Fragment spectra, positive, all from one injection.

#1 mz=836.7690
836.7570,100; 577.5187,22 (C37H69O4+); 88.1134,18;
549.4904,7 (C35H65O4+); 551.5029,6 (C35H67O4+); 523.4707,3 (C33H63O4+);
819.7061,3; 605.5459,2; 563.4691,2;
579.5277,1; 776.4949,1; 184.0736,1;
612.8768,1; 575.4935,1
ID: Best ion formula, uncertain: C52H102NO6+. This scan alone may not settle the call. It comes off at 9.9 min.

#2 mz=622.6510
622.6510,100 (C41H84NO2+ precursor); 604.6442,26; 268.2995,17 (C18H38N+);
354.3758,6 (C23H48NO+); 282.3150,6 (C19H40N+); 325.3087,5 (C21H41O2+);
605.6270,5 (C41H81O2+); 321.2782,4; 340.3560,3 (C22H46NO+);
587.6066,3; 604.6821,3; 325.3339,2;
300.3350,2; 286.3093,2 (C18H40NO+)
ID: Likely formula C41H83NO2 ([M+H]+, ion C41H84NO2+). It comes off at 9.1 min.
Ranked candidates for C41H83NO2 [M+H]+: CCCCCCCCCCCCCCCCCCCCCCC(=O)NC(C)C(O)CCCCCCCCCCCCCCC (in silico) (11%); something else (89%)

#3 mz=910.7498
875.7114,100 (C57H95O6+); 575.5044,44 (C37H67O4+); 893.7214,42 (C57H97O7+);
613.4841,32 (C39H65O5+); 599.4985,27; 573.4764,14;
619.4684,12; 549.4821,11; 615.5033,7 (C39H67O5+);
549.5073,6 (C39H65O+); 277.2134,6; 573.4999,6;
822.6447,5; 549.4655,5 (C38H61O2+)
ID: Likely formula C57H96O7 ([M+NH4]+, ion C57H100NO7+). Class: Glycerolipids. It comes off at 9.0 min.

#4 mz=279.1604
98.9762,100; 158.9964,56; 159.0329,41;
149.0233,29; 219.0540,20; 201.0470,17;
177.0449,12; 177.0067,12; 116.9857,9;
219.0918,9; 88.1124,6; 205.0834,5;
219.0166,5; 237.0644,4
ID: Probably not a sample metabolite as such: calcium adduct ion, CaC10H27N2O4+. It comes off at 9.7 min.

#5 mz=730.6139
369.3515,100 (C27H45+); 730.6117,20 (C49H80NO3+ precursor); 695.5786,20 (C49H75O2+);
327.2314,3; 367.3354,3; 161.1320,3;
147.1168,3; 233.2296,2; 243.2113,2
ID: Likely the lipid CE 22:6;O (C49H76O3, [M+NH4]+). It comes off at 9.2 min.

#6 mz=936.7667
936.7528,100; 901.7268,44; 575.5045,34;
919.7328,6 (C57H100NaO7+); 645.4854,4; 601.5184,4;
621.4831,4 (C39H66NaO4+); 599.5033,4; 615.4919,3;
309.2195,3 (C20H30NaO+); 617.5020,2; 597.4807,2;
639.4981,2; 313.2769,2
ID: Best ion formula, uncertain: C57H103NNaO7+. Another ion of the same compound would help confirm this. It comes off at 9.1 min.

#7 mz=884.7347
884.7288,100 (C55H98NO7+ precursor); 867.7084,32 (C55H95O7+); 587.4677,15 (C37H63O5+);
849.6932,12 (C55H93O6+); 589.4930,10; 613.4761,8;
573.4796,7 (C36H63NO4+•); 601.5292,5; 599.5081,5 (C39H67O4+);
611.4611,5; 523.4695,4 (C33H63O4+); 549.5060,4 (C39H65O+);
783.5819,3; 184.0738,3
ID: Best ion formula, uncertain: C55H98NO7+. Another ion of the same compound would help confirm this. It comes off at 9.0 min.

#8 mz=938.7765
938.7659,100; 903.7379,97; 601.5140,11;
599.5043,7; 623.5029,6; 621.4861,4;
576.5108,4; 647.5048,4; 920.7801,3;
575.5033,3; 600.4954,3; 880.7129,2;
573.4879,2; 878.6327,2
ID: Best ion formula, uncertain: C59H102NO7+. The selected precursor is its M+2 isotope peak. It comes off at 9.0 min.

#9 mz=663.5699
369.3516,100 (C27H45+); 663.5659,45 (C45H75O3+ precursor); 295.2267,26 (C18H31O3+);
277.2173,12 (C18H29O2+); 161.1323,4 (C12H17+); 147.1176,4;
135.1173,3; 495.2606,3; 607.3941,3;
243.2124,3; 179.1433,2; 149.1314,2;
287.2741,2
ID: Likely formula C45H74O3 ([M+H]+, ion C45H75O3+). Class: Steroids and steroid derivatives. It comes off at 9.5 min.
Ranked candidates for C45H74O3 [M+H]+: CCCCCc1oc(CCCCCCC(=O)OC2CCC3(C)C(=CCC4C3CCC3(C)C(C(C)CCCC(C)C)CCC43)C2)c(C)c1C (14%); something else (86%)

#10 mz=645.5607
369.3499,100 (C27H45+); 645.5590,85 (C45H73O2+ precursor); 367.3374,13 (C27H43+);
147.1162,5 (C11H15+); 277.2153,5 (C18H29O2+); 161.1320,4 (C12H17+);
273.2552,3; 233.2233,3; 287.2712,3;
149.1332,3; 281.1861,2; 203.1797,2;
257.2312,2; 259.2436,2
ID: A weak lead: CE 18:4, C45H72O2, [M+H]+. It comes off at 9.1 min.

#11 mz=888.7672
853.7278,100 (C55H97O6+); 888.7642,39 (C55H102NO7+ precursor); 597.4866,17;
575.5023,12 (C37H67O4+); 573.4880,8 (C37H65O4+); 835.7164,4 (C55H95O5+);
571.4711,3; 261.2217,3; 599.5025,2;
577.5176,2
ID: Likely formula C55H98O7 ([M+NH4]+, ion C55H102NO7+). Class: Glycerolipids. It comes off at 9.1 min.

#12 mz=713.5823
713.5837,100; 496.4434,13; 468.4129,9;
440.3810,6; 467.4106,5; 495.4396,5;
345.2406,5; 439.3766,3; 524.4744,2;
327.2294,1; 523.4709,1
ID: Best ion formula, uncertain: C47H78NaO3+. Another ion of the same compound would help confirm this. It comes off at 9.4 min.

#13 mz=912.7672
912.7648,100 (C57H102NO7+ precursor); 895.7412,51 (C57H99O7+); 877.7283,35 (C57H97O6+);
615.5002,23 (C39H67O5+); 613.4813,19 (C39H65O5+); 601.5208,15 (C39H69O4+);
575.5048,11 (C37H67O4+); 577.5193,9 (C37H69O4+); 621.4896,7;
599.5015,6 (C39H67O4+); 591.4958,5 (C37H67O5+); 277.2162,5 (C18H29O2+);
597.4868,4 (C39H65O4+); 551.5052,4 (C35H67O4+)
ID: Best ion formula, uncertain: C57H102NO7+. It comes off at 9.3 min.

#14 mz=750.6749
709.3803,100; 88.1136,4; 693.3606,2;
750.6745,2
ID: Best ion formula, uncertain: C50H88NO3+. This scan alone may not settle the call. Much of the strong signal is not assigned to this ion. It comes off at 9.0 min.

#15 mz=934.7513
934.7508,100 (C59H100NO7+ precursor); 623.5029,43 (C41H67O4+); 917.7264,14 (C59H97O7+);
625.5191,13 (C41H69O4+); 613.4828,5 (C39H65O5+); 339.2894,3 (C21H39O3+);
337.2732,2 (C21H37O3+); 88.1135,1; 647.5024,1;
615.4982,1; 621.4863,1; 857.7216,1;
599.5057,1
ID: Likely formula C59H96O7 ([M+NH4]+, ion C59H100NO7+). Class: Glycerolipids. It comes off at 9.6 min.

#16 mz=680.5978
369.3518,100 (C27H45+); 663.5686,57 (C45H75O3+); 295.2278,26 (C18H31O3+);
663.4543,20; 277.2172,9 (C18H29O2+); 607.3909,8;
551.3265,5; 495.2690,3; 243.2107,3
ID: Tentatively CCCc1oc(CCCCCCCCC(=O)OC2CCC3(C)C(=CCC4C3CCC3(C)C(C(C)CCCC(C)C)CCC43)C2)c(C)c1C or a related isomer (C45H74O3, [M+NH4]+). Class: Steroids and steroid derivatives. It comes off at 9.5 min.
Ranked candidates for C45H74O3 [M+NH4]+: CCCCCc1oc(CCCCCCC(=O)OC2CCC3(C)C(=CCC4C3CCC3(C)C(C(C)CCCC(C)C)CCC43)C2)c(C)c1C (14%); CCCc1oc(CCCCCCCCC(=O)OC2CCC3(C)C(=CCC4C3CCC3(C)C(C(C)CCCC(C)C)CCC43)C2)c(C)c1C (10%); something else (76%)

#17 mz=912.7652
912.7649,100 (C57H102NO7+ precursor); 601.5184,71 (C39H69O4+); 603.5327,29 (C39H71O4+);
895.7325,22; 613.4848,4 (C39H65O5+); 577.5156,3;
625.5156,3; 599.4988,3; 88.1135,2;
877.7334,2; 615.4960,2; 339.2890,1;
575.5107,1
ID: Best ion formula, uncertain: C57H102NO7+. It comes off at 9.9 min.

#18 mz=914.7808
879.7440,100 (C57H99O6+); 914.7794,45 (C57H104NO7+ precursor); 597.4866,13 (C39H65O4+);
601.5200,7 (C39H69O4+); 599.5028,6 (C39H67O4+); 603.5331,4;
861.7321,3
ID: Best ion formula, uncertain: C57H104NO7+. It comes off at 9.2 min.

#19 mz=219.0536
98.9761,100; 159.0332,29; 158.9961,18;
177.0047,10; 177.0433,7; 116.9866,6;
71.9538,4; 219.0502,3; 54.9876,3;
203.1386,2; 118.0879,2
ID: Likely metal adduct ion. It comes off at 9.6 min.

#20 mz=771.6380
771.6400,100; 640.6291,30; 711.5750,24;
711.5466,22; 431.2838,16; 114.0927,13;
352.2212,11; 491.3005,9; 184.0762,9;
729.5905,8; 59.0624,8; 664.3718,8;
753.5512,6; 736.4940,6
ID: Best ion formula, uncertain: C51H83N2O3+. Another ion of the same compound would help confirm this. It comes off at 9.2 min.

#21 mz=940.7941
621.4865,100; 905.7587,67 (C59H101O6+); 603.5363,27 (C39H71O4+);
923.7233,23; 577.5173,19 (C37H69O4+); 595.4720,17 (C39H63O4+);
623.5038,15 (C41H67O4+); 643.4739,14; 337.2744,12 (C21H37O3+);
619.4728,12; 285.2235,9 (C20H29O+); 645.4841,7;
625.5221,6 (C41H69O4+); 267.2104,6 (C20H27+)
ID: Best ion formula, uncertain: C59H106NO7+. This scan alone may not settle the call. It comes off at 9.6 min.

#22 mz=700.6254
700.6285,100 (C45H82NO4+ precursor); 367.3362,99 (C27H43+); 385.3474,48 (C27H45O+);
403.3576,38 (C27H47O2+); 580.5410,14; 301.2885,7 (C22H37+);
299.2647,7; 173.1311,7; 135.1200,6;
369.3502,5 (C27H45+); 665.5938,4; 219.2149,4;
215.1766,4; 233.2257,3
ID: Best ion formula, uncertain: C45H82NO4+. It comes off at 9.9 min.
Ranked candidates for C45H78O4 [M+NH4]+: CCCCCCCCC1OC1CCCCCCCC(=O)OC1CCC2(C)C3CCC4(C)C(C(C)CCCC(C)C)CCC4C3CC3OC32C1 (13%); CCCCCCC(O)CC=CCCCCCCCC(=O)OC1CC(O)CC2=CCC3C4CCC(C(C)CCCC(C)C)C4(C)CCC3C21C (11%); CCCCCC=CCC=CCCCCCCCC(=O)OC1CCC2(C)C3CCC4(C)C(C(C)CCCC(C)C)CCC4C3CC(O)C2(O)C1 (in silico) (5%); CCCCCC=CCC=CCCCCCCCC(=O)OC1CC2C3CCC(C(C)CCCC(C)C)C3(C)CCC2C2(C)CCC(O)CC12O (in silico) (3%); something else (68%)

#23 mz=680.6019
369.3519,100 (C27H45+); 645.5612,41 (C45H73O2+); 680.6088,19;
663.4526,17; 367.3387,14 (C27H43+); 495.2671,5;
551.3275,5; 607.3810,4; 277.2122,3
ID: Likely formula C45H74O3 ([M+NH4]+, ion C45H78NO3+). It comes off at 9.1 min.

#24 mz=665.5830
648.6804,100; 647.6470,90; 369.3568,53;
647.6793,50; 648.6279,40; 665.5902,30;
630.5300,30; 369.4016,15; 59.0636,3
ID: Best ion formula, uncertain: C45H77O3+. This scan alone may not settle the call. Much of the strong signal is not assigned to this ion. It comes off at 9.7 min.

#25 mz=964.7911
929.7595,100 (C61H101O6+); 603.5366,85 (C39H71O4+); 645.4867,31;
601.5144,12; 647.5010,12 (C43H67O4+); 947.7613,9;
619.4808,9; 309.2194,8; 627.5512,7 (C45H71O+);
947.7954,7; 947.8182,7; 643.4752,6;
904.5785,6; 629.5435,6
ID: Best ion formula, uncertain: C61H106NO7+. It comes off at 9.5 min.

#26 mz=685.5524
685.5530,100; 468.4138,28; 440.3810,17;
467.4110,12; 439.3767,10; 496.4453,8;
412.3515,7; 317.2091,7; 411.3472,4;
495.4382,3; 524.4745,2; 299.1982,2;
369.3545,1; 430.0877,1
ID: The ion is C45H74NaO3+. Another ion of the same compound would help confirm this. It comes off at 9.1 min.

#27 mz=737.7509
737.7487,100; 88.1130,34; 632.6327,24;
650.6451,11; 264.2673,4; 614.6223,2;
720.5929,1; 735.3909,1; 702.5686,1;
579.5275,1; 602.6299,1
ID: Low-mass fragments fit 88.1130 C5H14N+. Tentative formulas, best first: C47H97N2O3+ (score 0.37, explains 50%). It comes off at 9.0 min.

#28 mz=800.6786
800.6747,100 (C50H90NO6+ precursor); 577.5179,48 (C37H69O4+); 527.4125,17 (C34H55O4+);
501.3914,9 (C32H53O4+); 795.6349,4; 795.6719,3;
161.1318,2 (C12H17+); 600.5133,2; 391.2790,2;
393.2861,2; 184.0730,1; 798.1328,1;
149.0212,1
ID: Best ion formula, uncertain: C50H90NO6+. It comes off at 9.7 min.

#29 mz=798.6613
798.6585,100 (C50H88NO6+ precursor); 575.5010,58 (C37H67O4+); 525.3943,18 (C34H53O4+);
501.3935,14 (C32H53O4+); 391.2841,10 (C24H39O4+); 161.1323,3 (C12H17+);
149.0233,2; 527.4077,2; 499.3766,2
ID: Best ion formula, uncertain: C50H88NO6+. It comes off at 9.4 min.

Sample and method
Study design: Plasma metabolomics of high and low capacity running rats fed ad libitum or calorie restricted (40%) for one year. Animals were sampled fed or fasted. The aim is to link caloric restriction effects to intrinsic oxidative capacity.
Sample metadata: method: reversed phase LC-QTOF; run type: pooled QC
Study: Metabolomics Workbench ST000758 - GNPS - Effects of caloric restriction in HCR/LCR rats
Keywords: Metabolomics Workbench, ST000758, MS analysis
